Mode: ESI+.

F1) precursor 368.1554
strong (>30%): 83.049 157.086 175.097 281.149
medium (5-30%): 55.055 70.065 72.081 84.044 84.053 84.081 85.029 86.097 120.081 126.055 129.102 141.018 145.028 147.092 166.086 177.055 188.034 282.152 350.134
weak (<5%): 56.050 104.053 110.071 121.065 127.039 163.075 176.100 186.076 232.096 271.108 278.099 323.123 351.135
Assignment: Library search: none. No formula scored well. Small ions: 147.092 C9H11N2+, 120.081 C8H10N+, 86.097 C5H12N+. It comes off at 1.8 min.

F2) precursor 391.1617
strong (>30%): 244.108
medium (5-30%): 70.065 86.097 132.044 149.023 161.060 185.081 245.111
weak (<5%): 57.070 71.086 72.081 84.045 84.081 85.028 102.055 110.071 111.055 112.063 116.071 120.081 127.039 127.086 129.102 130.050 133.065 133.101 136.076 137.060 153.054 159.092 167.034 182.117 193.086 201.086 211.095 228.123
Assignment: Ion C18H23N4O6+, likely [M+H]+ of C18H22N4O6; structure open. This scan alone may not settle the call. It comes off at 1.7 min.
Candidates for C18H22N4O6 [M+H]+, with the chance of each: NC(CCC(=O)NC(Cc1c[nH]c2ccccc12)C(=O)NCC(=O)O)C(=O)O (in silico): 13%; none of these: 87%

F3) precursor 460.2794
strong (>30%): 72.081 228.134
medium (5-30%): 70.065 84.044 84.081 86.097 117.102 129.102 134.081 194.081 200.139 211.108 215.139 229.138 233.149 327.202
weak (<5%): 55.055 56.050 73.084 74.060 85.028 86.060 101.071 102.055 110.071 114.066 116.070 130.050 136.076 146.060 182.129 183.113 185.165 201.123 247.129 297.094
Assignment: Ion C20H38N5O7+, likely [M+H]+ of C20H37N5O7; structure open. This scan alone may not settle the call. It comes off at 1.7 min.

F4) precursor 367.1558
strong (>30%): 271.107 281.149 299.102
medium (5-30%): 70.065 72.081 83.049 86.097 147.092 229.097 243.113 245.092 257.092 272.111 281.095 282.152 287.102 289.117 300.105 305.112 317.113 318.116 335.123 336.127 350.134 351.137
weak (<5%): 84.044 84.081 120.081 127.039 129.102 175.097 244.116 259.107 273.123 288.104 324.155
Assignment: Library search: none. No formula scored well. Small ions: 147.092 C9H11N2+, 86.097 C5H12N+, 70.065 C4H8N+. It comes off at 1.8 min.

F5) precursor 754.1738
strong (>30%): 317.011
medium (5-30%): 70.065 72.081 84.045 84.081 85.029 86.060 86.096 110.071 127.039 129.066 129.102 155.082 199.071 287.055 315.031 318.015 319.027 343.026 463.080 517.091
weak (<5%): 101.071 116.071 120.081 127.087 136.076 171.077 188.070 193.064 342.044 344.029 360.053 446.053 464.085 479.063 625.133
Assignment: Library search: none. No formula scored well. Small ions: 86.096 C5H12N+, 84.081 C5H10N+, 70.065 C4H8N+. It comes off at 1.8 min.

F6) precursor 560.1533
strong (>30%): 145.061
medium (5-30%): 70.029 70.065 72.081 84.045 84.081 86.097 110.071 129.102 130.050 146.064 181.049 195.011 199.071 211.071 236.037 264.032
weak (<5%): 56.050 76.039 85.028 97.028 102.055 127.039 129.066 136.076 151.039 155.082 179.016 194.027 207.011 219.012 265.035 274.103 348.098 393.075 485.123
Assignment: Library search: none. Tentative formulas, best first: C22H30N3O12S+, score 0.10. Small ions: 145.061 C5H9N2O3+, 86.097 C5H12N+, 70.065 C4H8N+. It comes off at 1.8 min.

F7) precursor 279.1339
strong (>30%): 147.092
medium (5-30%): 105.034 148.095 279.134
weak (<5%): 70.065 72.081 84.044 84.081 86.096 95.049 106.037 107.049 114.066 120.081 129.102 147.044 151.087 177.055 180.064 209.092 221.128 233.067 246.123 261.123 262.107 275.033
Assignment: Likely alpha-ribazole, Cc1cc2ncn(C3OC(CO)C(O)C3O)c2cc1C (C14H18N2O4, [M+H]+). It comes off at 1.7 min.
Candidates for C14H18N2O4 [M+H]+, with the chance of each: alpha-ribazole, Cc1cc2ncn(C3OC(CO)C(O)C3O)c2cc1C: 79%; none of these: 21%

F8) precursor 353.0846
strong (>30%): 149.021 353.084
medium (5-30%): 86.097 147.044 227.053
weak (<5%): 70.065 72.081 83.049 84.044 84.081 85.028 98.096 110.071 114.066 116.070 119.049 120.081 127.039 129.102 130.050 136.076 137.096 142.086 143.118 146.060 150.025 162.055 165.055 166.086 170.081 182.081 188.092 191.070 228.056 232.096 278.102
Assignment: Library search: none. Tentative formulas, best first: C10H18N4O8P+, score 0.09. Small ions: 120.081 C8H10N+, 86.097 C5H12N+, 70.065 C4H8N+. It comes off at 1.8 min.

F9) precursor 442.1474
strong (>30%): 295.093
medium (5-30%): 70.065 72.081 84.045 84.081 85.029 86.097 120.044 127.039 129.102 136.076 145.050 176.057 296.101 313.104
weak (<5%): 56.050 74.060 81.034 86.060 97.028 102.055 103.039 110.071 114.066 115.087 116.071 120.081 130.050 147.044 163.060 187.108 197.129 213.124 215.140 265.067 296.071
Assignment: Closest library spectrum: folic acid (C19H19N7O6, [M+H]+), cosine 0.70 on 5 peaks; too weak to name it. No formula scored well. Mass differences fit C5H7NO3 to 313.104. Small ions: 86.097 C5H12N+, 72.081 C4H10N+, 70.065 C4H8N+. It comes off at 1.7 min.

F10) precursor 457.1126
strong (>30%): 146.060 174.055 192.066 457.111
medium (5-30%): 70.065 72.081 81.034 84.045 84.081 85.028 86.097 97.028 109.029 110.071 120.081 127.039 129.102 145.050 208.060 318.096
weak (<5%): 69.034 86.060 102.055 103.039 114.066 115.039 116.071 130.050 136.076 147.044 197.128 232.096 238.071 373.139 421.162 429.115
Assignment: Ion formula probably C17H22N4O9P+. This scan alone may not settle the call. It comes off at 1.7 min.
Candidates for C17H21N4O9P [M+H]+, with the chance of each: flavin mononucleotide, Cc1cc2nc3c(O)nc(=O)nc-3n(CC(O)C(O)C(O)COP(=O)(O)O)c2cc1C: 23%; Cc1cc2nc3c(=O)[nH]c(=O)nc-3n(CC(O)C(OP(=O)(O)O)C(O)CO)c2cc1C: 5%; Cc1ccc2c(nc3c(=O)[nH]c(=O)nc-3n2CC(O)C(O)C(O)COP(=O)(O)O)c1C: 3%; Cc1cc2nc3c(=O)[nH]c(=O)nc-3n(CC(O)C(O)C(CO)OP(=O)(O)O)c2cc1C: 3%; none of these: 66%

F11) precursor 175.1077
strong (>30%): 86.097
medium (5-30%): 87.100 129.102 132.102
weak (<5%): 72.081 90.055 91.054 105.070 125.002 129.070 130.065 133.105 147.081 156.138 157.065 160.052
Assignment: Peaks explained: 132.102 C6H14NO2+, 129.102 C6H13N2O+, 86.097 C5H12N+. [M+H]+ of C7H14N2O3; a weak lead is 2-(carbamoylamino)-3-methylpentanoic acid, CCC(C)C(NC(N)=O)C(=O)O or something close to it. It comes off at 1.7 min.
Candidates for C7H14N2O3 [M+H]+, with the chance of each: 2-(carbamoylamino)-3-methylpentanoic acid, CCC(C)C(NC(N)=O)C(=O)O: 40%; CC(C)CC(NC(N)=O)C(=O)O: 4%; none of these: 56%

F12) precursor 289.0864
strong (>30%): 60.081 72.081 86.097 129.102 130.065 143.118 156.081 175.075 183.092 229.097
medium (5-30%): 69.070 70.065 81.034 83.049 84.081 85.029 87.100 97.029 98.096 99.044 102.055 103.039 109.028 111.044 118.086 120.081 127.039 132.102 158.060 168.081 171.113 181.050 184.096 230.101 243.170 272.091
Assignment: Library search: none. No formula scored well. Small ions: 156.081 C11H10N+, 86.097 C5H12N+, 60.081 C3H10N+. It comes off at 1.8 min.

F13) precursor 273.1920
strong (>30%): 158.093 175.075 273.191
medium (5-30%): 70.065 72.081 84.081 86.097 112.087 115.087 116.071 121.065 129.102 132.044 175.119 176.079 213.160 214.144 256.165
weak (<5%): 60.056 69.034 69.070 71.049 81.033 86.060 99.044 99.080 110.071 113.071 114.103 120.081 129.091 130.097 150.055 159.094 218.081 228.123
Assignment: [M+H]+ of C12H24N4O3; a weak lead is Arg-C6:0, CCCCCC(=O)NC(CCCNC(=N)N)C(=O)O or something close to it. This structure is predicted, not taken from a compound database. It comes off at 1.8 min.
Candidates for C12H24N4O3 [M+H]+, with the chance of each: Arg-C6:0, CCCCCC(=O)NC(CCCNC(=N)N)C(=O)O (in silico): 63%; none of these: 37%

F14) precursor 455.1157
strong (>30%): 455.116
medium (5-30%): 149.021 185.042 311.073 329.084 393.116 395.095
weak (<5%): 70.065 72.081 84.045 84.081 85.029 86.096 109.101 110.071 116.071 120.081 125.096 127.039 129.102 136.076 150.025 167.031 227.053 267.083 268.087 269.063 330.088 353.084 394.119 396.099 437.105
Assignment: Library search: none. No formula scored well. Mass differences fit C2H4O2 to 395.095. Small ions: 86.096 C5H12N+, 72.081 C4H10N+, 70.065 C4H8N+. It comes off at 1.9 min.

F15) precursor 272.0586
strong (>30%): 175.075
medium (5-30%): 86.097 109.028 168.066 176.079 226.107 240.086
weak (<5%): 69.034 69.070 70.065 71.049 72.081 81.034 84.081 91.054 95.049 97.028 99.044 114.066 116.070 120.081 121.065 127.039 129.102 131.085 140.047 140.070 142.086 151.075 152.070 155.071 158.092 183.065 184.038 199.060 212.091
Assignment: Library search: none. Tentative formulas, best first: C11H14NO5S+, score 0.36. Small ions: 86.097 C5H12N+. It comes off at 1.7 min.

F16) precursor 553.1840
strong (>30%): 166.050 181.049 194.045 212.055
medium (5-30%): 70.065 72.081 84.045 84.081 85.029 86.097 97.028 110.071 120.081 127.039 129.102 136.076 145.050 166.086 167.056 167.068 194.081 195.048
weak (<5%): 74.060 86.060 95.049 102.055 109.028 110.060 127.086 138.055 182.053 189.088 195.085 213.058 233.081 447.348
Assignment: Ion C21H33N2O15+, likely [M+NH4]+ of C21H29NO15; structure open. This scan alone may not settle the call. It comes off at 1.8 min.
Candidates for C21H29NO15 [M+NH4]+, with the chance of each: DIBOA dihexose, COc1ccc2c(c1)OC(OC1OC(CO)C(O)C(OC3OC(CO)C(O)C(O)C3O)C1O)C(=O)N2O: 19%; COc1ccc2c(c1)OC(OC1OC(CO)C(O)C(O)C1O)C(=O)N2OC1OC(CO)C(O)C(O)C1O: 9%; COc1ccc2c(c1)OC(OC1OC(COC3OC(CO)C(O)C(O)C3O)C(O)C(O)C1O)C(=O)N2O (in silico): 4%; none of these: 68%

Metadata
Organism: Mus musculus
Acquired on: Q Exactive
Study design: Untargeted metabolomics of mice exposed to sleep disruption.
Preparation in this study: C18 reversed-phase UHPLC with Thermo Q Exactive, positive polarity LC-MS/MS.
Treatment: sleep disruption (group not specified)
Method: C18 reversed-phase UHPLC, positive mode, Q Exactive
Strain: C57BL/6N
Title: ONR MouseStudy
Tags: Sleep disruption
